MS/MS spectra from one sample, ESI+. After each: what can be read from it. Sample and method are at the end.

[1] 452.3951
Mz:83.086 relInt:5 ann:C6H11+
Mz:85.101 relInt:21 ann:C6H13+
Mz:89.060 relInt:100
Mz:97.101 relInt:4 ann:C7H13+
Mz:133.086 relInt:43
Mz:151.096 relInt:3
Mz:177.112 relInt:6
Mz:239.149 relInt:16 ann:C10H23O6+
Mz:285.277 relInt:3
Mz:435.368 relInt:20 ann:C24H51O6+ loss of NH3
Identity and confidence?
Tentatively CCCCCCCCCCCCCCOCCOCCOCCOCCOCCO or a related isomer (C24H50O6, [M+NH4]+). Observed at 7.3 min.
Possible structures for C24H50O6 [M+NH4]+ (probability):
54% CCCCCCCCCCCCCCOCCOCCOCCOCCOCCO
46% not listed

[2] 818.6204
Mz:85.101 relInt:39 ann:C6H13+
Mz:87.044 relInt:18 ann:C4H7O2+
Mz:89.060 relInt:100 ann:C4H9O2+
Mz:97.101 relInt:11 ann:C7H13+
Mz:99.116 relInt:4
Mz:111.117 relInt:5 ann:C8H15+
Mz:117.091 relInt:25 ann:C6H13O2+
Mz:117.963 relInt:4
Mz:125.096 relInt:6
Mz:133.086 relInt:28 ann:C6H13O3+
Mz:151.112 relInt:3
Mz:169.194 relInt:3
Mz:177.112 relInt:12 ann:C8H17O4+
Mz:190.142 relInt:3
Mz:257.247 relInt:11 ann:C16H33O2+
Mz:301.273 relInt:8 ann:C18H37O3+
Mz:541.519 relInt:4
Mz:759.052 relInt:4
Best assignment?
Likely formula C41H84O14 ([M+NH4]+, ion C41H88NO14+). Observed at 7.1 min.
Possible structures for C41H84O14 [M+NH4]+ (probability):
50% CCCCCCCCCCCCCCCOCCOCCOCCOCCOCCOCCOCCOCCOCCOCCOCCOCCOCCO
50% not listed

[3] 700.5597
Mz:83.086 relInt:10 ann:C6H11+
Mz:85.101 relInt:37 ann:C6H13+
Mz:87.044 relInt:14 ann:C4H7O2+
Mz:89.060 relInt:100 ann:C4H9O2+
Mz:97.101 relInt:13 ann:C7H13+
Mz:99.117 relInt:5 ann:C7H15+
Mz:109.101 relInt:4 ann:C8H13+
Mz:111.117 relInt:6 ann:C8H15+
Mz:117.091 relInt:22 ann:C6H13O2+
Mz:133.086 relInt:23 ann:C6H13O3+
Mz:161.116 relInt:5 ann:C8H17O3+
Mz:177.112 relInt:13 ann:C8H17O4+
Mz:197.227 relInt:6 ann:C14H29+
Mz:285.278 relInt:9 ann:C18H37O2+
Mz:360.026 relInt:4
Mz:420.939 relInt:4
Mz:518.464 relInt:4
Mz:700.569 relInt:4
Which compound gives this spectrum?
Best ion formula, uncertain: C36H78NO11+. This scan alone may not settle the call. Observed at 7.6 min.
Possible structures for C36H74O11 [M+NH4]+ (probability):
32% CCCCCCCCCCCCCCCCOCCOCCOCCOCCOCCOCCOCCOCCOCCOCCO
68% not listed

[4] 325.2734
Mz:79.054 relInt:37 ann:C6H7+
Mz:81.070 relInt:80 ann:C6H9+
Mz:83.086 relInt:58 ann:C6H11+
Mz:93.070 relInt:65 ann:C7H9+
Mz:95.085 relInt:90 ann:C7H11+
Mz:97.101 relInt:24 ann:C7H13+
Mz:107.085 relInt:75 ann:C8H11+
Mz:109.101 relInt:45 ann:C8H13+
Mz:121.101 relInt:100 ann:C9H13+
Mz:123.117 relInt:21 ann:C9H15+
Mz:135.117 relInt:82 ann:C10H15+ loss of C10H22O3
Mz:137.132 relInt:25 ann:C10H17+ loss of C10H20O3
Mz:149.132 relInt:40 ann:C11H17+ loss of C9H20O3
Mz:153.127 relInt:67 ann:C10H17O+ loss of C10H20O2
Mz:233.226 relInt:62 ann:C17H29+ loss of C3H8O3
Mz:243.210 relInt:31 ann:C18H27+ loss of C2H10O3
Mz:261.221 relInt:46 ann:C18H29O+ loss of C2H8O2
Mz:279.231 relInt:92 ann:C18H31O2+ loss of C2H6O
What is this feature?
Likely formula C20H36O3 ([M+H]+, ion C20H37O3+). Class: Fatty Acyls. Observed at 7.5 min.

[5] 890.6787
Mz:83.086 relInt:12 ann:C6H11+
Mz:85.101 relInt:32 ann:C6H13+
Mz:87.044 relInt:16 ann:C4H7O2+
Mz:89.060 relInt:100 ann:C4H9O2+
Mz:97.101 relInt:11 ann:C7H13+
Mz:117.091 relInt:23 ann:C6H13O2+
Mz:125.132 relInt:8 ann:C9H17+
Mz:133.085 relInt:25 ann:C6H13O3+
Mz:161.117 relInt:6 ann:C8H17O3+
Mz:177.112 relInt:10 ann:C8H17O4+
Mz:285.277 relInt:6 ann:C18H37O2+
Mz:293.789 relInt:4
Mz:329.307 relInt:5
Mz:467.340 relInt:4
Mz:646.653 relInt:5
Mz:877.883 relInt:4
Best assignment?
Best ion formula, uncertain: C45H96NO15+. This scan alone may not settle the call. Observed at 7.7 min.

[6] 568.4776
Mz:83.086 relInt:15 ann:C6H11+
Mz:85.101 relInt:100 ann:C6H13+
Mz:87.044 relInt:15 ann:C4H7O2+
Mz:87.080 relInt:9 ann:C5H11O+
Mz:89.060 relInt:81
Mz:97.101 relInt:24 ann:C7H13+
Mz:99.117 relInt:20 ann:C7H15+
Mz:111.117 relInt:19 ann:C8H15+
Mz:113.132 relInt:11 ann:C8H17+
Mz:117.091 relInt:22 ann:C6H13O2+
Mz:131.070 relInt:5 ann:C6H11O3+
Mz:133.086 relInt:15
Mz:169.195 relInt:8 ann:C12H25+
Mz:175.132 relInt:16 ann:C9H19O3+
Mz:213.220 relInt:11 ann:C14H29O+
Mz:257.247 relInt:6 ann:C16H33O2+
Mz:301.273 relInt:33 ann:C18H37O3+
Mz:551.447 relInt:5
Best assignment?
Tentatively CCCCCCCCCCCCOCC(C)OCC(C)OCC(C)OCC(C)OCCOCCOCCO or a related isomer (C30H62O8, [M+NH4]+). Observed at 7.7 min.

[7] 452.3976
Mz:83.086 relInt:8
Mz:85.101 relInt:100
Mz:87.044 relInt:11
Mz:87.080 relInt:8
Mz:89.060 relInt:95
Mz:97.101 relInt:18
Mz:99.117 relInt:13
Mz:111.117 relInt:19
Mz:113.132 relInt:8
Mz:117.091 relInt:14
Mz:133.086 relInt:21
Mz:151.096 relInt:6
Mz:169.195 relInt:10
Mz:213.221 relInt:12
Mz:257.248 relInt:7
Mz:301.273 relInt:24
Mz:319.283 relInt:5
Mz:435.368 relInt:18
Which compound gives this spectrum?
Small ions: 169.195 C12H25+, 133.086 C6H13O3+, 117.091 C6H13O2+, 113.132 C8H17+, 111.117 C8H15+, 99.117 C7H15+, 97.101 C7H13+, 89.060 C4H9O2+, 87.044 C4H7O2+, 85.101 C6H13+, 83.086 C6H11+. Often a marker: 133.086 (polyethylene glycol unit), 89.060 (polyethylene glycol unit); isomers are possible. Formula: undetermined. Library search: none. Observed at 7.2 min.

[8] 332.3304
Mz:91.054 relInt:51 ann:C7H7+
Mz:119.085 relInt:60 ann:C9H11+
Mz:179.788 relInt:2
Mz:212.237 relInt:7 ann:C14H30N+ loss of C9H12
Mz:228.079 relInt:2
Mz:240.268 relInt:31 ann:C16H34N+ loss of C7H8
Mz:332.331 relInt:100 ann:precursor
Best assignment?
Best ion formula, uncertain: C23H42N+. Observed at 7.1 min.
Possible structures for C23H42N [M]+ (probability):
27% dodecyl-[(4-ethylphenyl)methyl]-dimethylazanium, CCCCCCCCCCCC[N+](C)(C)Cc1ccc(CC)cc1
8% Benzyl-dimethyl-tetradecylammonium, CCCCCCCCCCCCCC[N+](C)(C)Cc1ccccc1
6% dodecyl-dimethyl-(1-phenylpropan-2-yl)azanium, CCCCCCCCCCCC[N+](C)(C)C(C)Cc1ccccc1
59% not listed

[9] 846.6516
Mz:83.085 relInt:8 ann:C6H11+
Mz:85.101 relInt:43 ann:C6H13+
Mz:87.044 relInt:16 ann:C4H7O2+
Mz:89.060 relInt:100 ann:C4H9O2+
Mz:97.101 relInt:10 ann:C7H13+
Mz:99.117 relInt:4
Mz:111.117 relInt:3
Mz:113.060 relInt:4
Mz:117.091 relInt:19 ann:C6H13O2+
Mz:129.090 relInt:3
Mz:131.070 relInt:4
Mz:131.107 relInt:4
Mz:133.086 relInt:17 ann:C6H13O3+
Mz:177.112 relInt:9 ann:C8H17O4+
Mz:285.278 relInt:7 ann:C18H37O2+
Mz:516.459 relInt:3
What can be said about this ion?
Likely formula C43H88O14 ([M+NH4]+, ion C43H92NO14+). Class: Organooxygen compounds. Observed at 7.7 min.

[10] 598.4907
Mz:83.086 relInt:7 ann:C6H11+
Mz:85.101 relInt:20 ann:C6H13+
Mz:87.044 relInt:5 ann:C4H7O2+
Mz:89.060 relInt:100
Mz:95.085 relInt:6 ann:C7H11+
Mz:103.045 relInt:4
Mz:117.091 relInt:7 ann:C6H13O2+
Mz:133.086 relInt:44
Mz:137.131 relInt:5
Mz:137.879 relInt:5
Mz:145.040 relInt:4
Mz:177.112 relInt:19
Mz:297.707 relInt:4
Mz:299.295 relInt:6 ann:C19H39O2+
Mz:371.230 relInt:5
Mz:431.909 relInt:4
Mz:569.012 relInt:5
Mz:581.460 relInt:14 ann:C31H65O9+ loss of NH3
Annotation?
Tentatively CCCCCCCCCCCCCCCOCCOCCOCCOCCOCCOCCOCCOCCO or a related isomer (C31H64O9, [M+NH4]+). Class: Organooxygen compounds. Observed at 7.5 min.
Possible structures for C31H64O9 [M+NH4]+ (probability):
66% CCCCCCCCCCCCCCCOCCOCCOCCOCCOCCOCCOCCOCCO
34% not listed

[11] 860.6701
Mz:83.085 relInt:6 ann:C6H11+
Mz:85.101 relInt:54 ann:C6H13+
Mz:87.044 relInt:16 ann:C4H7O2+
Mz:89.060 relInt:100 ann:C4H9O2+
Mz:97.101 relInt:6 ann:C7H13+
Mz:99.117 relInt:7 ann:C7H15+
Mz:111.117 relInt:6 ann:C8H15+
Mz:113.132 relInt:5 ann:C8H17+
Mz:117.091 relInt:30 ann:C6H13O2+
Mz:133.086 relInt:19 ann:C6H13O3+
Mz:175.133 relInt:5 ann:C9H19O3+
Mz:177.111 relInt:9 ann:C8H17O4+
Mz:257.247 relInt:14 ann:C16H33O2+
Mz:272.883 relInt:4
Mz:301.272 relInt:9 ann:C18H37O3+
Mz:476.224 relInt:4
Mz:743.128 relInt:4
Mz:802.324 relInt:5
What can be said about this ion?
Tentatively CCCCCCCCCCCCCCCCCCOCCOCCOCCOCCOCCOCCOCCOCCOCCOCCOCCOCCOCCO or a related isomer (C44H90O14, [M+NH4]+). Observed at 7.8 min.

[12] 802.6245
Mz:85.101 relInt:58 ann:C6H13+
Mz:87.044 relInt:20 ann:C4H7O2+
Mz:89.060 relInt:100 ann:C4H9O2+
Mz:97.101 relInt:13 ann:C7H13+
Mz:99.117 relInt:6 ann:C7H15+
Mz:113.133 relInt:6 ann:C8H17+
Mz:117.091 relInt:33 ann:C6H13O2+
Mz:133.085 relInt:17 ann:C6H13O3+
Mz:142.172 relInt:7
Mz:161.116 relInt:5
Mz:164.858 relInt:5
Mz:177.112 relInt:11 ann:C8H17O4+
Mz:183.911 relInt:4
Mz:221.137 relInt:6 ann:C10H21O5+
Mz:257.247 relInt:17 ann:C16H33O2+
Mz:301.273 relInt:9 ann:C18H37O3+
Mz:419.865 relInt:5
What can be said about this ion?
Tentatively CCCCCCCCCCCCCCCCCOCCOCCOCCOCCOCCOCCOCCOCCOCCOCCOCCOCCO or a related isomer (C41H84O13, [M+NH4]+). Observed at 7.6 min.

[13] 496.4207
Mz:83.086 relInt:6 ann:C6H11+
Mz:85.101 relInt:15 ann:C6H13+
Mz:87.044 relInt:6 ann:C4H7O2+
Mz:89.060 relInt:100
Mz:97.101 relInt:5 ann:C7H13+
Mz:133.086 relInt:53
Mz:177.112 relInt:8
Mz:221.191 relInt:4
Mz:224.205 relInt:4
Mz:247.786 relInt:4
Mz:283.176 relInt:8 ann:C12H27O7+
Mz:418.772 relInt:4
Mz:479.395 relInt:11 ann:C26H55O7+ loss of NH3
Mz:483.994 relInt:5
Mz:484.080 relInt:4
What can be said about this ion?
Likely formula C26H54O7 ([M+NH4]+, ion C26H58NO7+). This scan alone may not settle the call. Observed at 7.3 min.
Possible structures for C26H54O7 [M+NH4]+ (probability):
28% 3,6,9,12,15,18-Hexaoxadotriacontan-1-ol, CCCCCCCCCCCCCCOCCOCCOCCOCCOCCOCCO
5% CCCCCCCCCCCCC(C)OCCOCCOCCOCCOCCOCCO (in silico)
67% not listed

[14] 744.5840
Mz:83.085 relInt:6 ann:C6H11+
Mz:85.101 relInt:42 ann:C6H13+
Mz:87.044 relInt:19 ann:C4H7O2+
Mz:89.060 relInt:100 ann:C4H9O2+
Mz:97.101 relInt:8 ann:C7H13+
Mz:107.085 relInt:5 ann:C8H11+
Mz:111.117 relInt:7 ann:C8H15+
Mz:117.091 relInt:19 ann:C6H13O2+
Mz:133.085 relInt:16 ann:C6H13O3+
Mz:177.111 relInt:6 ann:C8H17O4+
Mz:193.119 relInt:6
Mz:285.279 relInt:8 ann:C18H37O2+
Annotation?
Tentatively CCCCCCCCCCCCCCCCOCCOCCOCCOCCOCCOCCOCCOCCOCCOCCOCCO or a related isomer (C38H78O12, [M+NH4]+). Observed at 7.6 min.

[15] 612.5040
Mz:83.085 relInt:8 ann:C6H11+
Mz:85.101 relInt:42 ann:C6H13+
Mz:87.044 relInt:11 ann:C4H7O2+
Mz:89.060 relInt:100
Mz:97.101 relInt:13 ann:C7H13+
Mz:99.117 relInt:4
Mz:111.117 relInt:5 ann:C8H15+
Mz:117.091 relInt:10 ann:C6H13O2+
Mz:131.107 relInt:4
Mz:133.086 relInt:12
Mz:177.112 relInt:6
Mz:285.278 relInt:8 ann:C18H37O2+
Mz:329.305 relInt:4
Best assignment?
Tentatively CCCCCCCCCCCCCCCCOCCOCCOCCOCCOCCOCCOCCOCCO or a related isomer (C32H66O9, [M+NH4]+). Observed at 7.7 min.

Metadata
Organism listed for the study: Homo sapiens
MS platform: Q Exactive
Extract: ethanol
Material: surface swab
Setting: house
Title: Homechem LCMS data
